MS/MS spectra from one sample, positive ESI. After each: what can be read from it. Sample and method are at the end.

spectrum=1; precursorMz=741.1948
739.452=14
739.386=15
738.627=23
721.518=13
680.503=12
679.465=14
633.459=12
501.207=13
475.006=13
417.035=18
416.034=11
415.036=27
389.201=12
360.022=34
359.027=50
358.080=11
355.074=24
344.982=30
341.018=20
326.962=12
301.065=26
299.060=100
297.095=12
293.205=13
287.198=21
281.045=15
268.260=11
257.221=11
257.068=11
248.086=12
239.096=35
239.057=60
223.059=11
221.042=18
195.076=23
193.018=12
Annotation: Reads as siloxane background ion. A better scan would help confirm this. RT 10.0 min.

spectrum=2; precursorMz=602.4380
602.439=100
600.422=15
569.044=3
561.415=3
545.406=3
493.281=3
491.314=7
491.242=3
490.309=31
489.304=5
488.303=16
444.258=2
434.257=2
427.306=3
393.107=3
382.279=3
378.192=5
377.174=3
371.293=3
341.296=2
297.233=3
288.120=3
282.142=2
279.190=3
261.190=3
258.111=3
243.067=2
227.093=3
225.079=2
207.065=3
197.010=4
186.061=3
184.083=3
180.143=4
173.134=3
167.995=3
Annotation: Ion formula probably C34H61NNaO6+. RT 9.8 min.

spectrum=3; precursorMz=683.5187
681.462=5
680.471=6
552.323=4
539.491=5 [C36H63N2O+]
525.496=5 [C32H65N2O3+]
379.338=5
364.214=4
331.221=4
309.152=15
308.149=100 [C16H22NO5+]
306.135=19 [C16H20NO5+]
290.143=30
288.126=9
285.823=7
282.274=4
280.155=5 [C15H22NO4+]
272.128=12 [C16H18NO3+]
270.241=4
263.128=4 [C15H19O4+]
262.143=16 [C15H20NO3+]
257.236=6
251.158=5
251.090=33 [C13H15O5+]
247.068=5
246.153=5
244.131=21
235.150=6
234.145=5
217.139=5
217.106=6 [C10H17O5+]
216.139=6
203.179=5 [C15H23+]
201.125=5
194.089=4
182.081=7 [C9H12NO3+]
168.020=4
Annotation: Ion formula probably C38H71N2O8+. This ion alone may not settle the call. RT 9.7 min.

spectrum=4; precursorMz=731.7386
727.980=1
719.527=1
593.422=1
589.511=3
479.761=1
478.368=1
368.377=2
367.378=30
366.372=100 [C24H48NO+]
366.185=1
327.304=1
285.297=3
284.295=15 [C18H38NO+]
265.254=1
235.171=1
191.185=1
Annotation: Ion formula probably C48H95N2O2+. RT 9.7 min.

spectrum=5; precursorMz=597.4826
595.480=10
595.389=6
594.480=8
558.464=7
530.738=7
489.294=10
488.293=62
427.227=8
370.253=6
348.185=7
340.351=7
333.202=6 [C15H29N2O6+]
314.205=6
314.170=7
296.182=9
283.133=6
282.131=20
280.114=6
265.129=22 [C14H19NO4+•]
264.123=100 [C14H18NO4+]
263.112=6
262.109=25
243.054=6
237.136=10
236.174=6
236.131=36 [C16H16N2+•]
234.115=8
230.141=7
225.076=7 [C11H13O5+]
220.094=38
218.119=18
208.135=6
204.111=7
193.084=12
192.136=35
190.124=27
Annotation: Ion formula probably C34H65N2O6+. This ion alone may not settle the call. RT 9.8 min.

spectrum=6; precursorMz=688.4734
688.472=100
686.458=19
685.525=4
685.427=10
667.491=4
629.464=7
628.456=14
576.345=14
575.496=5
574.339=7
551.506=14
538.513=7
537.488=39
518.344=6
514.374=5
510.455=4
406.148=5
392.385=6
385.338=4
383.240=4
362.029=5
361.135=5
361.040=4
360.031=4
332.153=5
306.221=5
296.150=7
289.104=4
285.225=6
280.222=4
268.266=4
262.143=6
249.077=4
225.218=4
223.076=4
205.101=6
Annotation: Ion formula probably C38H67NNaO8+. A better scan would help confirm this. RT 9.7 min.

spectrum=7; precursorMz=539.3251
537.510=5
537.255=4
536.606=5
536.511=5
519.418=4
518.312=3
499.285=4
498.279=38
497.280=100 [C28H43NaO4P+ loss of C3H6]
443.208=5
441.218=44 [C24H35NaO4P+ loss of C7H14]
429.241=5
415.036=4
385.155=10 [C20H27NaO4P+]
383.178=7
380.319=3
374.803=6
371.283=5
365.178=17
352.807=4
310.106=10
309.107=16
308.120=4
307.107=5 [C14H21NaO4P+]
299.315=3
295.182=6
285.060=5
285.005=3
283.286=7
282.279=59
281.299=4
254.042=4
253.041=18
222.081=6
217.163=4
181.040=4
Annotation: Ion C31H49NaO4P+, likely [M+Na]+ of C31H49O4P; structure open. Class: Organic phosphoric acids and derivatives. This ion alone may not settle the call. RT 9.9 min.

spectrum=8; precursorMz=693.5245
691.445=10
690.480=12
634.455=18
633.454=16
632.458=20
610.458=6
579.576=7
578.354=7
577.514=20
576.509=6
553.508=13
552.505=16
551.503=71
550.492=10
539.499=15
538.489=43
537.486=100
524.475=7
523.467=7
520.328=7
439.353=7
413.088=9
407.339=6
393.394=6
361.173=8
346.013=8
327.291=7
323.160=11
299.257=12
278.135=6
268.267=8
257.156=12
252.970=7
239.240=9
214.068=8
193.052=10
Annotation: Ion formula probably C37H75NO8P+. Class: Glycerophospholipids. The selected precursor is its M+1 isotope peak. RT 9.8 min.

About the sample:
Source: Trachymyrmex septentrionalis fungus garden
MS platform: maXis
Sample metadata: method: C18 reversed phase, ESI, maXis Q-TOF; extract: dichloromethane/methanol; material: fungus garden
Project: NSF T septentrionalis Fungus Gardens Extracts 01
